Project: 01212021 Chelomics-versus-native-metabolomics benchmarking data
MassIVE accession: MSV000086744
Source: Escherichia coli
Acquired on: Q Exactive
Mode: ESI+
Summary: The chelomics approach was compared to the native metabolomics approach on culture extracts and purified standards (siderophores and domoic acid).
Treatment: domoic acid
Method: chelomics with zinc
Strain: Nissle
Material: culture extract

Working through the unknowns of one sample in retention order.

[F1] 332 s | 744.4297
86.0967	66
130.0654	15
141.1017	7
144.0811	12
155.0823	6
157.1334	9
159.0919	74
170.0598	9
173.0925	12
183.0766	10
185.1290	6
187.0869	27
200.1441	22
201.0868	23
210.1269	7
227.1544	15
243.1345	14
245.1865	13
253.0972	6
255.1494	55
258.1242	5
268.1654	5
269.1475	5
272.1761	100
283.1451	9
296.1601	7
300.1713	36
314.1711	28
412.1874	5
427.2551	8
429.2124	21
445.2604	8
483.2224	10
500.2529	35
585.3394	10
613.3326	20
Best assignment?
Likely formula C37H57N7O9 ([M+H]+, ion C37H58N7O9+).
Fragment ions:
  86.0967 C5H12N+
  130.0654 C9H8N+
  141.1017 C7H13N2O+
  144.0811 C10H10N+
  155.0823 C7H11N2O2+
  157.1334 C8H17N2O+
  159.0919 C10H11N2+
  170.0598 C11H8NO+
  173.0925 C7H13N2O3+
  183.0766 C8H11N2O3+
  185.1290 C9H17N2O2+
  187.0869 C11H11N2O+
  200.1441 C14H18N+
  201.0868 C8H13N2O4+
  210.1269 C15H16N+
  227.1544 C15H19N2+
  245.1865 C12H25N2O3+
  253.0972 C15H13N2O2+
  255.1494 C16H19N2O+
  258.1242 C14H16N3O2+
  268.1654 C13H22N3O3+
  272.1761 C16H22N3O+
  283.1451 C17H19N2O2+
  296.1601 C14H22N3O4+
  300.1713 C17H22N3O2+
  314.1711 C14H24N3O5+
  412.1874 C22H26N3O5+
  427.2551 C20H35N4O6+
  585.3394 C30H45N6O6+
  613.3326 C31H45N6O7+

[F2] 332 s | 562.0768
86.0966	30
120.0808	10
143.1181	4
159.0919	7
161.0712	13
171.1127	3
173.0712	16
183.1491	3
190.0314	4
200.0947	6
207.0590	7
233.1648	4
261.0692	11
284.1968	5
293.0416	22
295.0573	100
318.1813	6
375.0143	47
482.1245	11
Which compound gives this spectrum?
Fragments with one fitting formula: 159.0919 C10H11N2+, 120.0808 C8H10N+, 86.0966 C5H12N+. Commonly read as 86.0966 (leucine or isoleucine immonium), though other structures fit. No formula scored well. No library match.

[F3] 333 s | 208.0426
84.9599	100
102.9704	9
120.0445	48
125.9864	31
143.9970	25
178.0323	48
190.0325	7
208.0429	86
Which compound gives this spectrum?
Likely formula C10H9NO2S ([M+H]+, ion C10H10NO2S+).
